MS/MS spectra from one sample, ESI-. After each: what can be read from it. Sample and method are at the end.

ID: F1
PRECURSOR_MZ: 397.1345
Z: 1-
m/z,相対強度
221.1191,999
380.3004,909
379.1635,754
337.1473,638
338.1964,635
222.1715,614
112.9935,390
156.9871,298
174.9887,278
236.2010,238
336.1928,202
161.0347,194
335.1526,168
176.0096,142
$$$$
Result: Ion formula C15H25O12-; adduct and structure open. This scan alone may not settle the call. Much of the strong signal is not assigned to this ion. Retention time: 1520 s. CE 35.

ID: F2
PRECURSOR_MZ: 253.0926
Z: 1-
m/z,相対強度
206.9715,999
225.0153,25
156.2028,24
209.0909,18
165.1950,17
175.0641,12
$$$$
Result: Ion formula probably C9H17O8-. Much of the strong signal is not assigned to this ion. Retention time: 1531 s. CE 35.

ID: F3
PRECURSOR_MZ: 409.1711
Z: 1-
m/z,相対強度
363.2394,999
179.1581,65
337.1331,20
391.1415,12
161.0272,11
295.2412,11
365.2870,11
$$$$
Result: Ion formula probably C17H29O11-. This scan alone may not settle the call. Much of the strong signal is not assigned to this ion. Retention time: 1518 s. CE 35.

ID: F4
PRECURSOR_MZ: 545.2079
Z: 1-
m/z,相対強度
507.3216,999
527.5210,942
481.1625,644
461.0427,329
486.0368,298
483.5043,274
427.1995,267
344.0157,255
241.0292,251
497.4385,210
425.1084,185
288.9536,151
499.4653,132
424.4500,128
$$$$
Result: Ion formula probably C21H37O16-. Another ion of the same compound would help confirm this. Much of the strong signal is not assigned to this ion. Retention time: 1533 s. CE 35.

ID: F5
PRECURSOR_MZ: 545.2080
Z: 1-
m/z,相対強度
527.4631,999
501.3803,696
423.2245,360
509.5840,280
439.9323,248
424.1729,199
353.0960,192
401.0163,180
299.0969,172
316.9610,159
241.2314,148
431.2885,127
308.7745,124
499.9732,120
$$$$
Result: Ion formula probably C21H37O16-. Another ion of the same compound would help confirm this. Much of the strong signal is not assigned to this ion. Retention time: 1532 s. CE 35.

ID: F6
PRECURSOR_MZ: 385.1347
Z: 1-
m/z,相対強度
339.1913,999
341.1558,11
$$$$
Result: Ion formula C14H25O12-; adduct and structure open. This scan alone may not settle the call. Much of the strong signal is not assigned to this ion. Retention time: 1539 s. CE 35.

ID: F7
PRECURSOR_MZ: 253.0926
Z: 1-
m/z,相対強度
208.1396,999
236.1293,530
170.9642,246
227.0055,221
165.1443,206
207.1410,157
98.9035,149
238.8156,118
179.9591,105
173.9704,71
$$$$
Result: Ion formula probably C9H17O8-. Much of the strong signal is not assigned to this ion. Retention time: 1527 s. CE 35.

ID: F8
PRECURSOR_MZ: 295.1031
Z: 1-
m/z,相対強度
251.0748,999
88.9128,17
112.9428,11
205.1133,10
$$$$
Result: Ion formula C11H19O9-; adduct and structure open. This scan alone may not settle the call. Retention time: 1539 s. CE 35.

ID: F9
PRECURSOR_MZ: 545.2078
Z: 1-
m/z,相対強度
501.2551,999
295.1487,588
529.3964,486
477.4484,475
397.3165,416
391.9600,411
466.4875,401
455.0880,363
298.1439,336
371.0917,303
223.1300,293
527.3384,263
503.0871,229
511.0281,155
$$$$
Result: Ion formula probably C21H37O16-. Another ion of the same compound would help confirm this. Much of the strong signal is not assigned to this ion. Retention time: 1537 s. CE 35.

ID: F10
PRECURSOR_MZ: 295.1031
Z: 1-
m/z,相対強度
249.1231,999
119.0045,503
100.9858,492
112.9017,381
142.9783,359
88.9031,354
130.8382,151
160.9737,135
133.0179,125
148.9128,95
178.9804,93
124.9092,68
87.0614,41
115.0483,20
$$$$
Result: Ion formula C11H19O9-; adduct and structure open. This scan alone may not settle the call. Much of the strong signal is not assigned to this ion. Retention time: 1543 s. CE 35.

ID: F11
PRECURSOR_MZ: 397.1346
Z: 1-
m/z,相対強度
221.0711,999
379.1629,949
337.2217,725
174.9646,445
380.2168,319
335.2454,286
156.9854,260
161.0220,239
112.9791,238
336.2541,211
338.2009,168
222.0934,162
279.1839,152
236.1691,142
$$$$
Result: Ion formula C15H25O12-; adduct and structure open. This scan alone may not settle the call. Much of the strong signal is not assigned to this ion. Retention time: 1516 s. CE 35.

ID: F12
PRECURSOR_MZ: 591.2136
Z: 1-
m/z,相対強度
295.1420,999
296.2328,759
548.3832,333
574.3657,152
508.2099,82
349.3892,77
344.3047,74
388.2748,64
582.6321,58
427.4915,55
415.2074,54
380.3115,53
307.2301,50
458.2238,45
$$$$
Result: Ion formula probably C22H39O18-. This scan alone may not settle the call. Retention time: 1535 s. CE 35.

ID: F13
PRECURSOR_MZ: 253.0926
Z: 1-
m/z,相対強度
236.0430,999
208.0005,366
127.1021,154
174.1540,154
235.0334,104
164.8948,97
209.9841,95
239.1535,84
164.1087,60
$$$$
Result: Ion formula probably C9H17O8-. Much of the strong signal is not assigned to this ion. Retention time: 1531 s. CE 35.

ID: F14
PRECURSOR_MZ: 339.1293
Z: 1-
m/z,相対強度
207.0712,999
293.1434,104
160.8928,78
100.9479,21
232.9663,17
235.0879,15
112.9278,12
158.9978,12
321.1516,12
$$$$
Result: Ion formula C13H23O10-; adduct and structure open. This scan alone may not settle the call. Retention time: 1519 s. CE 35.

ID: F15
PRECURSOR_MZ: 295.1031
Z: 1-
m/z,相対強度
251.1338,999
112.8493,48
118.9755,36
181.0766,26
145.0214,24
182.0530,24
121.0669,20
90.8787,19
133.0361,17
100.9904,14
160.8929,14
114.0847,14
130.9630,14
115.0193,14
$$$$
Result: Ion formula C11H19O9-; adduct and structure open. This scan alone may not settle the call. Much of the strong signal is not assigned to this ion. Retention time: 1535 s. CE 35.

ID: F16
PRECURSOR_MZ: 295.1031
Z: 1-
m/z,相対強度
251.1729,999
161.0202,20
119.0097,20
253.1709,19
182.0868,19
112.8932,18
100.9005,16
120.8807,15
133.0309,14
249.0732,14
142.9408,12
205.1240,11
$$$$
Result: Ion formula C11H19O9-; adduct and structure open. This scan alone may not settle the call. Much of the strong signal is not assigned to this ion. Retention time: 1536 s. CE 35.

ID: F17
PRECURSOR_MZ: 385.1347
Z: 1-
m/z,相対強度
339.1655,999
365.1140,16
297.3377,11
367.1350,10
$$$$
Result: Ion formula C14H25O12-; adduct and structure open. This scan alone may not settle the call. Much of the strong signal is not assigned to this ion. Retention time: 1541 s. CE 35.

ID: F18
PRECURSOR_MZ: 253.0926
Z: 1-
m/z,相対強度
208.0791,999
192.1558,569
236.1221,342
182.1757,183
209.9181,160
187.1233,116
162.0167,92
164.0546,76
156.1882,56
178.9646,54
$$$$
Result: Ion formula probably C9H17O8-. Much of the strong signal is not assigned to this ion. Retention time: 1529 s. CE 35.

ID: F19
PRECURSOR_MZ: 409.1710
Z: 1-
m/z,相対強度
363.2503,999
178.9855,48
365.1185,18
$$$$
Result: Ion formula C17H29O11-; adduct and structure open. This scan alone may not settle the call. Much of the strong signal is not assigned to this ion. Retention time: 1550 s. CE 35.

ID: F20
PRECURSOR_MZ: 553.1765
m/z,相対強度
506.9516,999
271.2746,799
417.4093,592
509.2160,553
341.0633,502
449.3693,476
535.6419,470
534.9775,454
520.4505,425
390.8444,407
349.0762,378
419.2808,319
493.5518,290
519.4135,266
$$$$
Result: Ion formula probably C22H33O16-. Much of the strong signal is not assigned to this ion. Retention time: 1546 s. CE 35.

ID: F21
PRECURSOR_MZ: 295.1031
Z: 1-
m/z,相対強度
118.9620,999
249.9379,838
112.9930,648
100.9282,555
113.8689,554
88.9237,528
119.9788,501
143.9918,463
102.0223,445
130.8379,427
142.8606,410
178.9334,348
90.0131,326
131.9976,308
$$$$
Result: Ion formula C11H19O9-; adduct and structure open. This scan alone may not settle the call. Much of the strong signal is not assigned to this ion. Retention time: 1526 s. CE 35.

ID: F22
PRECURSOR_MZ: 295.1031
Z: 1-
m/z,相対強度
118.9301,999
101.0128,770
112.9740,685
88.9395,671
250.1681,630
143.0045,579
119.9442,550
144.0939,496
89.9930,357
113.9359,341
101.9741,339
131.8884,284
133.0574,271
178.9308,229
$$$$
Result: Ion formula C11H19O9-; adduct and structure open. This scan alone may not settle the call. Much of the strong signal is not assigned to this ion. Retention time: 1521 s. CE 35.

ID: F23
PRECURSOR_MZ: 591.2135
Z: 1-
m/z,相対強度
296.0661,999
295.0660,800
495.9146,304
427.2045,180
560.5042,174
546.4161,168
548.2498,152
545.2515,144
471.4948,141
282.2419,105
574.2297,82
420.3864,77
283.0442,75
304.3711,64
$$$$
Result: Ion formula probably C22H39O18-. This scan alone may not settle the call. Retention time: 1537 s. CE 35.

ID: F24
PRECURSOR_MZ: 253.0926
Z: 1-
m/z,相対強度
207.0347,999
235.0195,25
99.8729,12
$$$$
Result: Ion formula probably C9H17O8-. This scan alone may not settle the call. Much of the strong signal is not assigned to this ion. Retention time: 1527 s. CE 35.

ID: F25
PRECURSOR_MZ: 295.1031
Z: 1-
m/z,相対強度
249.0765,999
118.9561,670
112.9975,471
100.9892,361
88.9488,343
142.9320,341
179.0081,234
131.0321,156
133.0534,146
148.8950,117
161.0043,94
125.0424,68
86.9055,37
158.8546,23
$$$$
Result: Ion formula C11H19O9-; adduct and structure open. This scan alone may not settle the call. Much of the strong signal is not assigned to this ion. Retention time: 1541 s. CE 35.

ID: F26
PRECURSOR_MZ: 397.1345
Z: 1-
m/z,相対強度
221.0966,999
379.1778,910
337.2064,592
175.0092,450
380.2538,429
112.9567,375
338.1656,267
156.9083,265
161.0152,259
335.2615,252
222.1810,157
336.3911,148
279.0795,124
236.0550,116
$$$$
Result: Ion formula C15H25O12-; adduct and structure open. This scan alone may not settle the call. Much of the strong signal is not assigned to this ion. Retention time: 1518 s. CE 35.

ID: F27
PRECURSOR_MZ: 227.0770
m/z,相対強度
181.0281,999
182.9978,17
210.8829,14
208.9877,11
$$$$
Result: Ion formula probably C7H15O8-. Another ion of the same compound would help confirm this. Much of the strong signal is not assigned to this ion. Retention time: 1527 s. CE 35.

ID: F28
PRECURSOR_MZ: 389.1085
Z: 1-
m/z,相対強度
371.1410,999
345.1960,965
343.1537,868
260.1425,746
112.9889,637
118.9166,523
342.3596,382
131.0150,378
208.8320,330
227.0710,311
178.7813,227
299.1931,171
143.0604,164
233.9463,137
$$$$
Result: Ion formula probably C16H21O11-. This scan alone may not settle the call. Much of the strong signal is not assigned to this ion. Retention time: 1551 s. CE 35.

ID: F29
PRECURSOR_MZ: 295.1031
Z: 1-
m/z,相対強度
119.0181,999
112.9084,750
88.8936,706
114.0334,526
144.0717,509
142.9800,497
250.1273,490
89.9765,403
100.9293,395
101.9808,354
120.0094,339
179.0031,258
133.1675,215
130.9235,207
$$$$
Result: Ion formula C11H19O9-; adduct and structure open. This scan alone may not settle the call. Much of the strong signal is not assigned to this ion. Retention time: 1523 s. CE 35.

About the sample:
Listed for the study as a whole: Petroselinum crispum, blank sample
MS platform: LTQ-FT (Thermo Fisher Scientific)
This injection: treatment: cultivation shelf grown; tissue: shoot; cultivar: Paramount
Project: LC-MS analysis of parsley
Repository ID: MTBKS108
